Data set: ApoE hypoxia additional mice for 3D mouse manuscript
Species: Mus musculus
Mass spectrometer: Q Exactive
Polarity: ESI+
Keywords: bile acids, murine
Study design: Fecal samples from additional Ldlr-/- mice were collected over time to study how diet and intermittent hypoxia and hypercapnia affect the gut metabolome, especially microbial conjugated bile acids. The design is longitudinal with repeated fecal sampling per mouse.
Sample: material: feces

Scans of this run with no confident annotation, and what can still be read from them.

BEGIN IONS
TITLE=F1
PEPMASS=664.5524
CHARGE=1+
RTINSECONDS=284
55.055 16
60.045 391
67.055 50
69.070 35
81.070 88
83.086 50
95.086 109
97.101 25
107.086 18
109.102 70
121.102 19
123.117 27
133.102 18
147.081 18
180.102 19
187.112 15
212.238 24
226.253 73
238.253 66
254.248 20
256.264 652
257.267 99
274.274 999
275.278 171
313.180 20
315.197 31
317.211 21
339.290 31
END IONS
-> Best ion formula, uncertain: C40H74NO6+.
Peaks:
m/z 60.045 C2H6NO+
m/z 67.055 C5H7+
m/z 81.070 C6H9+
m/z 83.086 C6H11+
m/z 95.086 C7H11+
m/z 109.102 C8H13+
m/z 226.253 C15H32N+
m/z 238.253 C16H32N+
m/z 256.264 C16H34NO+
m/z 274.274 C16H36NO2+

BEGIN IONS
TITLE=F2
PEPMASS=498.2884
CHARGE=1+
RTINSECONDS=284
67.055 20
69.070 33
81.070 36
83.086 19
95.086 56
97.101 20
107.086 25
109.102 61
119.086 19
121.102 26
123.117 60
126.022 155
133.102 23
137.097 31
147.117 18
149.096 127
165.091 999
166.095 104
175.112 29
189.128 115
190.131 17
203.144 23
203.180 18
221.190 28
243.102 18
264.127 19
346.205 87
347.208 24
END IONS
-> Likely formula C26H43NO6S ([M+H]+, ion C26H44NO6S+). Likely class: Prenol lipids.
Peaks:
m/z 95.086 C7H11+
m/z 109.102 C8H13+
m/z 123.117 C9H15+
m/z 126.022 C2H8NO3S+
m/z 149.096 C10H13O+
m/z 165.091 C10H13O2+
m/z 189.128 C13H17O+
m/z 346.205 C17H32NO4S+
Chance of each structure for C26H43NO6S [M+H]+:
Cc1c(C)c2c(c(C)c1O)CCC(C)(CCCC(C)CCCC(C)C(=O)NCCS(=O)(=O)O)O2 (in silico), p=0.15
not listed, p=0.85

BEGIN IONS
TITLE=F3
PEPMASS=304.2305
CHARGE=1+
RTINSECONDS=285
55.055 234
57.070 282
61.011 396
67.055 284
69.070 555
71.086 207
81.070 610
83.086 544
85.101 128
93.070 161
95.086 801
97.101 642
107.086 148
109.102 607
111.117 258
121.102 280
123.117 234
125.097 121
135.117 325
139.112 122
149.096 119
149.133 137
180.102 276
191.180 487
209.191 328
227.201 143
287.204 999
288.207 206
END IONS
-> Best ion formula, uncertain: C16H34NO2S+. This scan alone may not settle the call.
Peaks:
m/z 55.055 C4H7+
m/z 57.070 C4H9+
m/z 61.011 C2H5S+
m/z 67.055 C5H7+
m/z 69.070 C5H9+
m/z 71.086 C5H11+
m/z 81.070 C6H9+
m/z 83.086 C6H11+
m/z 85.101 C6H13+
m/z 93.070 C7H9+
m/z 95.086 C7H11+
m/z 97.101 C7H13+
m/z 107.086 C8H11+
m/z 109.102 C8H13+
m/z 111.117 C8H15+
m/z 121.102 C9H13+
m/z 123.117 C9H15+
m/z 125.097 C8H13O+
m/z 135.117 C10H15+
m/z 139.112 C9H15O+
m/z 149.096 C10H13O+
m/z 149.133 C11H17+
m/z 191.180 C14H23+
m/z 209.191 C14H25O+
m/z 227.201 C14H27O2+
m/z 287.204 C16H31O2S+

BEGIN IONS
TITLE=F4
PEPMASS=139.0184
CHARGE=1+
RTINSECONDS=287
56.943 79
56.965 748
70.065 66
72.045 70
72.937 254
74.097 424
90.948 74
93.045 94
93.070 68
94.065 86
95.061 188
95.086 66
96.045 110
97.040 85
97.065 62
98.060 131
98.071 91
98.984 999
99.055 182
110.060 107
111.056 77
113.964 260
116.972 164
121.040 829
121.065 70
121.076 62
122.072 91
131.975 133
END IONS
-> Low-mass fragments fit 93.045 C5H5N2+.

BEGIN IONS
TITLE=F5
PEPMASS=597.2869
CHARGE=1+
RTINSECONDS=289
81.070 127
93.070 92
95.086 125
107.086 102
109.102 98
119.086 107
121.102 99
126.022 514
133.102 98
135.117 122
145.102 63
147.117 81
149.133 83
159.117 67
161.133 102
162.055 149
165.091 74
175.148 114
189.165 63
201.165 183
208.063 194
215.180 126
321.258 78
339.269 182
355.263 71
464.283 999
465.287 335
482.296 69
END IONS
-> Ion formula C26H49N2O9S2+; adduct and structure open. Likely class: Steroids and steroid derivatives.
Peaks:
m/z 81.070 C6H9+
m/z 93.070 C7H9+
m/z 95.086 C7H11+
m/z 107.086 C8H11+
m/z 109.102 C8H13+
m/z 119.086 C9H11+
m/z 121.102 C9H13+
m/z 126.022 C2H8NO3S+
m/z 133.102 C10H13+
m/z 135.117 C10H15+
m/z 145.102 C11H13+
m/z 147.117 C11H15+
m/z 149.133 C11H17+
m/z 159.117 C12H15+
m/z 161.133 C12H17+
m/z 162.055 C9H8NO2+
m/z 165.091 C10H13O2+
m/z 175.148 C13H19+
m/z 189.165 C14H21+
m/z 201.165 C15H21+
m/z 215.180 C16H23+
m/z 339.269 C24H35O+
m/z 355.263 C24H35O2+
m/z 482.296 C23H48NO5S2+

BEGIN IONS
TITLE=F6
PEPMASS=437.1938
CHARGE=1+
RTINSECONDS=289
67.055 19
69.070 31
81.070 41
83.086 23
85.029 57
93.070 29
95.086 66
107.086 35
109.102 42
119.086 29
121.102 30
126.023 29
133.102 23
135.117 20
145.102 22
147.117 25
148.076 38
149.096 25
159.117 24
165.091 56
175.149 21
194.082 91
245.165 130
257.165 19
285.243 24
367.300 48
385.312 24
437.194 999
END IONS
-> Best ion formula, uncertain: C24H30NaO6+. This scan alone may not settle the call.
Peaks:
m/z 67.055 C5H7+
m/z 69.070 C5H9+
m/z 81.070 C6H9+
m/z 83.086 C6H11+
m/z 85.029 C4H5O2+
m/z 93.070 C7H9+
m/z 95.086 C7H11+
m/z 107.086 C8H11+
m/z 109.102 C8H13+
m/z 119.086 C9H11+
m/z 121.102 C9H13+
m/z 133.102 C10H13+
m/z 135.117 C10H15+
m/z 145.102 C11H13+
m/z 147.117 C11H15+
m/z 149.096 C10H13O+
m/z 159.117 C12H15+
m/z 165.091 C10H13O2+
m/z 175.149 C13H19+
m/z 437.194 precursor

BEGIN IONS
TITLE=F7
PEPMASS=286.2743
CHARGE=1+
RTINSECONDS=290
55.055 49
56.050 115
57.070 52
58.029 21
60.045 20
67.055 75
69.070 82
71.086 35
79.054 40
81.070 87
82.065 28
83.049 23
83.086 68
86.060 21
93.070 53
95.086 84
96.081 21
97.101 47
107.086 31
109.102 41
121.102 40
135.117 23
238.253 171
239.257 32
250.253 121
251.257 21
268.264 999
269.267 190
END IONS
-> Likely formula C17H35NO2 ([M+H]+, ion C17H36NO2+). Likely class: Organooxygen compounds.
Peaks:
m/z 55.055 C4H7+
m/z 56.050 C3H6N+
m/z 57.070 C4H9+
m/z 67.055 C5H7+
m/z 69.070 C5H9+
m/z 81.070 C6H9+
m/z 83.086 C6H11+
m/z 93.070 C7H9+
m/z 95.086 C7H11+
m/z 97.101 C7H13+
m/z 109.102 C8H13+
m/z 121.102 C9H13+
m/z 238.253 C16H32N+
m/z 250.253 C17H32N+
m/z 268.264 C17H34NO+

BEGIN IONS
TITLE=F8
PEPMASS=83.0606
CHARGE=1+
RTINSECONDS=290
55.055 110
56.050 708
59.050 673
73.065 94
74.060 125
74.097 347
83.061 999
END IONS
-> [M+H]+ of C4H6N2; best candidate, uncertain: Fomepizole, Cc1cn[nH]c1.

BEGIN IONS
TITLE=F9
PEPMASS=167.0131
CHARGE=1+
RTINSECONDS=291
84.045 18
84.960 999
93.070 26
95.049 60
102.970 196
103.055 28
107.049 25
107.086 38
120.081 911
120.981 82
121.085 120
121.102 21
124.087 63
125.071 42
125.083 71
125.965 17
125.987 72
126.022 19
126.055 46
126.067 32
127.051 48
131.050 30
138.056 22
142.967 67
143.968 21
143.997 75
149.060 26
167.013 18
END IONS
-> Likely calcium adduct ion: CaC5H7N2O2+. This scan alone may not settle the call.

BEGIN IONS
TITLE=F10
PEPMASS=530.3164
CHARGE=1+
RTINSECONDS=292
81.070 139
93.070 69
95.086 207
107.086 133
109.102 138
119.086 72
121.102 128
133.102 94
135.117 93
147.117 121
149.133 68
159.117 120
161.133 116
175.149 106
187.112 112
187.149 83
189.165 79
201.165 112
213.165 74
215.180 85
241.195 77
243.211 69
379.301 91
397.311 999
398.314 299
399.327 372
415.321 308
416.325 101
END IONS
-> Low-mass fragments fit 161.133 C12H17+, 159.117 C12H15+, 149.133 C11H17+, 147.117 C11H15+, 135.117 C10H15+, 133.102 C10H13+, 121.102 C9H13+, 119.086 C9H11+, 109.102 C8H13+, 107.086 C8H11+, 95.086 C7H11+, 93.070 C7H9+, 81.070 C6H9+.

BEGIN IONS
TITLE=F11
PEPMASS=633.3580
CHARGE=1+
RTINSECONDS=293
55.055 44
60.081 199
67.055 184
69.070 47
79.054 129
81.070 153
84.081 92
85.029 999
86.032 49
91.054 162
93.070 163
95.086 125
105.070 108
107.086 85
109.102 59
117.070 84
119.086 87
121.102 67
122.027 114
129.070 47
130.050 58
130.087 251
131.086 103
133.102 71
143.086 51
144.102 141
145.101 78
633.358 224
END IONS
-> Low-mass fragments fit 145.101 C11H13+, 144.102 C7H14NO2+, 143.086 C11H11+, 133.102 C10H13+, 131.086 C10H11+, 130.087 C6H12NO2+, 130.050 C5H8NO3+, 121.102 C9H13+, 119.086 C9H11+, 117.070 C9H9+, 109.102 C8H13+, 107.086 C8H11+, 105.070 C8H9+, 95.086 C7H11+, 93.070 C7H9+, 91.054 C7H7+, 85.029 C4H5O2+, 84.081 C5H10N+, 81.070 C6H9+, 79.054 C6H7+, 67.055 C5H7+, 60.081 C3H10N+. Ranked ion formulas (unconfirmed): C34H53N2O7S+ 0.36.

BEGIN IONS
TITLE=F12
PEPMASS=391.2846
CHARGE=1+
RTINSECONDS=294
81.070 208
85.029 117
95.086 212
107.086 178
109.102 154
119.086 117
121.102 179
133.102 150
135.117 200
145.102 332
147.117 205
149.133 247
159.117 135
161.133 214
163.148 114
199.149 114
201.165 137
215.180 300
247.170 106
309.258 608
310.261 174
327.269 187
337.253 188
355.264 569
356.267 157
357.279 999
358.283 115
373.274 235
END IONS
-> Ion formula C24H39O4+; adduct and structure open.
Peaks:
m/z 81.070 C6H9+
m/z 85.029 C4H5O2+
m/z 95.086 C7H11+
m/z 107.086 C8H11+
m/z 109.102 C8H13+
m/z 119.086 C9H11+
m/z 121.102 C9H13+
m/z 133.102 C10H13+
m/z 135.117 C10H15+
m/z 145.102 C11H13+
m/z 147.117 C11H15+
m/z 149.133 C11H17+
m/z 159.117 C12H15+
m/z 161.133 C12H17+
m/z 163.148 C12H19+
m/z 199.149 C15H19+
m/z 201.165 C15H21+
m/z 215.180 C16H23+
m/z 247.170 C16H23O2+
m/z 309.258 C23H33+
m/z 327.269 C23H35O+
m/z 337.253 C24H33O+
m/z 355.264 C24H35O2+
m/z 373.274 C24H37O3+

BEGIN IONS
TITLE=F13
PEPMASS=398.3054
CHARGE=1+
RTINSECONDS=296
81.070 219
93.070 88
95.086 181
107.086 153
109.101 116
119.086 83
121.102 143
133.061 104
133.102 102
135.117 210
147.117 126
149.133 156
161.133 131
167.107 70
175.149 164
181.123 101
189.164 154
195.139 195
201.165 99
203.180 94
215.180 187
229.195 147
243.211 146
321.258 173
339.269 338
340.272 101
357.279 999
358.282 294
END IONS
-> Best ion formula, uncertain: C26H40NO2+.
Peaks:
m/z 81.070 C6H9+
m/z 93.070 C7H9+
m/z 95.086 C7H11+
m/z 107.086 C8H11+
m/z 109.101 C8H13+
m/z 119.086 C9H11+
m/z 121.102 C9H13+
m/z 133.102 C10H13+
m/z 135.117 C10H15+
m/z 147.117 C11H15+
m/z 149.133 C11H17+
m/z 161.133 C12H17+
m/z 167.107 C10H15O2+
m/z 175.149 C13H19+
m/z 181.123 C11H17O2+
m/z 189.164 C14H21+
m/z 195.139 C12H19O2+
m/z 201.165 C15H21+
m/z 203.180 C15H23+
m/z 215.180 C16H23+
m/z 229.195 C17H25+
m/z 243.211 C18H27+
m/z 321.258 C24H33+
m/z 339.269 C24H35O+
m/z 357.279 C24H37O2+
Chance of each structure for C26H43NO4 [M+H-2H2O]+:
CC(=O)NC1CC2CC(O)CCC2(C)C2CCC3(C)C(C(C)CCC(=O)O)CCC3C12, p=0.10
CC(=O)NC1CCC2(C)C(C1)CC(O)C1C2CCC2(C)C(C(C)CCC(=O)O)CCC12 (in silico), p=0.07
not listed, p=0.83

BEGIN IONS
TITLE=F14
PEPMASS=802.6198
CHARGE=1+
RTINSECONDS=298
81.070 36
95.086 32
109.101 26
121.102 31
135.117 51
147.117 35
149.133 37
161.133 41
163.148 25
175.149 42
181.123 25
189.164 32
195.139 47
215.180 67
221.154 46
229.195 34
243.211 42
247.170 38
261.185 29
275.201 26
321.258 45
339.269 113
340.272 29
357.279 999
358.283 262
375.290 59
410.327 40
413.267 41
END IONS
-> [2M+NH4]+ of C24H40O4; probably ChenoDeoxyCholic acid, CC(CCC(=O)O)C1CCC2C3C(O)CC4CC(O)CCC4(C)C3CCC12C or a near isomer. Likely class: Steroids and steroid derivatives. This ion alone may not settle the call.
Peaks:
m/z 135.117 C10H15+
m/z 161.133 C12H17+
m/z 175.149 C13H19+
m/z 195.139 C12H19O2+
m/z 215.180 C16H23+
m/z 221.154 C14H21O2+
m/z 243.211 C18H27+
m/z 321.258 C24H33+
m/z 339.269 C24H35O+
m/z 357.279 C24H37O2+
m/z 375.290 C24H39O3+

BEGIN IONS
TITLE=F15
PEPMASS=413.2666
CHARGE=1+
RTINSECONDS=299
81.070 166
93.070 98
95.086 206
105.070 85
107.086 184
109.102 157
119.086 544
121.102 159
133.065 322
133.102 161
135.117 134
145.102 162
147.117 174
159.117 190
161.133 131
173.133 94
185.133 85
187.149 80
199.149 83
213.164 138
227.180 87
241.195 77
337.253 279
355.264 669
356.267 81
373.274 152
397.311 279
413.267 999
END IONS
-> Likely formula C24H38O4 ([M+Na]+, ion C24H38NaO4+).
Peaks:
m/z 81.070 C6H9+
m/z 93.070 C7H9+
m/z 95.086 C7H11+
m/z 105.070 C8H9+
m/z 107.086 C8H11+
m/z 109.102 C8H13+
m/z 119.086 C9H11+
m/z 121.102 C9H13+
m/z 133.065 C9H9O+
m/z 133.102 C10H13+
m/z 135.117 C10H15+
m/z 145.102 C11H13+
m/z 147.117 C11H15+
m/z 159.117 C12H15+
m/z 161.133 C12H17+
m/z 173.133 C13H17+
m/z 185.133 C14H17+
m/z 187.149 C14H19+
m/z 199.149 C15H19+
m/z 213.164 C16H21+
m/z 227.180 C17H23+
m/z 241.195 C18H25+
m/z 337.253 C24H33O+
m/z 355.264 C24H35O2+
m/z 373.274 C24H37O3+
m/z 413.267 precursor
Chance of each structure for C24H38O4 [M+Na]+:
Apocholic acid, CC(CCC(=O)O)C1CCC2=C3CCC4CC(O)CCC4(C)C3CC(O)C21C, p=0.30
3a,7k-chenodeoxy-cholic-acid, CC(CCC(=O)O)C1CCC2C3C(=O)CC4CC(O)CCC4(C)C3CCC12C, p=0.21
3beta-Hydroxy-11-oxo-5beta-cholan-24-oic Acid, CC(CCC(=O)O)C1CCC2C3CCC4CC(O)CCC4(C)C3C(=O)CC12C, p=0.07
6beta-Hydroxy-3-oxo-5beta-cholan-24-oic Acid, CC(CCC(=O)O)C1CCC2C3CC(O)C4CC(=O)CCC4(C)C3CCC12C, p=0.06
7beta-Hydroxy-12-oxo-5beta-cholan-24-oic Acid, CC(CCC(=O)O)C1CCC2C3C(O)CC4CCCCC4(C)C3CC(=O)C12C, p=0.03
not listed, p=0.33

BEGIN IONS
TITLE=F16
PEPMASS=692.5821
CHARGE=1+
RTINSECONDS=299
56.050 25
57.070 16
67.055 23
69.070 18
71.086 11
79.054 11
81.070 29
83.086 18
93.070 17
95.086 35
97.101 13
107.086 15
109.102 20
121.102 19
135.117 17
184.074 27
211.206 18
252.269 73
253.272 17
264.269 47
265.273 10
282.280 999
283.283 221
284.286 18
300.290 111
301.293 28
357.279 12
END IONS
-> Ranked ion formulas (unconfirmed): C42H78NO6+ 0.63. Top candidate: [M+NH4]+ of C42H74O6. If C42H78NO6+: main product ions: 300.290 C18H38NO2+, 282.280 C18H36NO+, 264.269 C18H34N+, 252.269 C17H34N+.

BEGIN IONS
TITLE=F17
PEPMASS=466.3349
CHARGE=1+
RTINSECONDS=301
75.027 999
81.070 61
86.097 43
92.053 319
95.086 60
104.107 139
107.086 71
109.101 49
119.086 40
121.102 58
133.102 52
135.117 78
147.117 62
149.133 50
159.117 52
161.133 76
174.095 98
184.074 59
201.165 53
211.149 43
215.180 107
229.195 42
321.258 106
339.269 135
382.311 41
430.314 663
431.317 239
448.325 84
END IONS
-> [M+H]+ of C27H47NO3S; a weak lead is CSCCNC(=O)CCC(C)C1CCC2C3CCC4CC(O)CCC4(C)C3CC(O)C12C or something close to it. Likely class: Steroids and steroid derivatives.
Peaks:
m/z 75.027 C3H7S+
m/z 81.070 C6H9+
m/z 86.097 C5H12N+
m/z 92.053 C3H10NS+
m/z 95.086 C7H11+
m/z 104.107 C5H14NO+
m/z 107.086 C8H11+
m/z 109.101 C8H13+
m/z 121.102 C9H13+
m/z 133.102 C10H13+
m/z 135.117 C10H15+
m/z 147.117 C11H15+
m/z 149.133 C11H17+
m/z 159.117 C12H15+
m/z 161.133 C12H17+
m/z 174.095 C8H16NOS+
m/z 201.165 C15H21+
m/z 211.149 C16H19+
m/z 215.180 C16H23+
m/z 229.195 C17H25+
m/z 321.258 C24H33+
m/z 339.269 C24H35O+
m/z 382.311 C26H40NO+
m/z 430.314 C27H44NOS+
m/z 448.325 C27H46NO2S+
Chance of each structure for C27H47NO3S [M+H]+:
CSCCNC(=O)CCC(C)C1CCC2C3CCC4CC(O)CCC4(C)C3CC(O)C12C, p=0.43
CSCCNC(=O)CCC(C)C1CCC2C3C(O)CC4CC(O)CCC4(C)C3CCC12C, p=0.19
not listed, p=0.38

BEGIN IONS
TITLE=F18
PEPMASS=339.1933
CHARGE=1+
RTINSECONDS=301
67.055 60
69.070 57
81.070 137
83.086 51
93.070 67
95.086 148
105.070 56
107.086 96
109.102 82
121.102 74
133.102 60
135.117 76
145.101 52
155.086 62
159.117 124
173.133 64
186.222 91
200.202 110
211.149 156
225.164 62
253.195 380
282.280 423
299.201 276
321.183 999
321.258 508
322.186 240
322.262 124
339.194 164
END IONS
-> Likely formula C20H28O3 ([M+Na]+, ion C20H28NaO3+).
Peaks:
m/z 67.055 C5H7+
m/z 69.070 C5H9+
m/z 81.070 C6H9+
m/z 83.086 C6H11+
m/z 93.070 C7H9+
m/z 95.086 C7H11+
m/z 105.070 C8H9+
m/z 107.086 C8H11+
m/z 109.102 C8H13+
m/z 121.102 C9H13+
m/z 133.102 C10H13+
m/z 135.117 C10H15+
m/z 145.101 C11H13+
m/z 155.086 C12H11+
m/z 159.117 C12H15+
m/z 173.133 C13H17+
m/z 211.149 C16H19+
m/z 225.164 C17H21+
m/z 253.195 C19H25+
m/z 299.201 C20H27O2+
m/z 321.183 C20H26NaO2+
m/z 339.194 precursor
Chance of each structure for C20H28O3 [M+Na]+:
CC(C)(O)c1ccc2c(c1)CCC1C(C)(C(=O)O)CCCC21C, p=0.24
CC(C)c1ccc2c(c1)C(O)CC1C(C)(C(=O)O)CCCC21C, p=0.21
not listed, p=0.55

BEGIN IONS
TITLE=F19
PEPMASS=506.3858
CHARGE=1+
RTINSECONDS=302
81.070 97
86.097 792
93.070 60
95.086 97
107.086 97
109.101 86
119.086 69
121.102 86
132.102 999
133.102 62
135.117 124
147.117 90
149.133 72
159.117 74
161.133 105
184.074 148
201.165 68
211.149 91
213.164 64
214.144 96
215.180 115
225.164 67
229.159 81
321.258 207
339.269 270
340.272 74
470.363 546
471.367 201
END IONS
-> [M+H]+ of C30H51NO5; probably leucinodeoxycholic acid, CC(C)CC(NC(=O)CCC(C)C1CCC2C3CCC4CC(O)CCC4(C)C3CC(O)C12C)C(=O)O or a near isomer.
Peaks:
m/z 81.070 C6H9+
m/z 86.097 C5H12N+
m/z 93.070 C7H9+
m/z 95.086 C7H11+
m/z 107.086 C8H11+
m/z 109.101 C8H13+
m/z 119.086 C9H11+
m/z 121.102 C9H13+
m/z 132.102 C6H14NO2+
m/z 133.102 C10H13+
m/z 135.117 C10H15+
m/z 147.117 C11H15+
m/z 149.133 C11H17+
m/z 159.117 C12H15+
m/z 161.133 C12H17+
m/z 184.074 C9H12O4+•
m/z 201.165 C15H21+
m/z 211.149 C16H19+
m/z 213.164 C16H21+
m/z 214.144 C11H20NO3+
m/z 215.180 C16H23+
m/z 225.164 C17H21+
m/z 229.159 C16H21O+
m/z 470.363 C30H48NO3+
Chance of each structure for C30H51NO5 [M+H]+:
leucinodeoxycholic acid, CC(C)CC(NC(=O)CCC(C)C1CCC2C3CCC4CC(O)CCC4(C)C3CC(O)C12C)C(=O)O, p=0.74
Ile-DCA, CCC(C)C(NC(=O)CCC(C)C1CCC2C3CCC4CC(O)CCC4(C)C3CC(O)C12C)C(=O)O, p=0.03
not listed, p=0.23
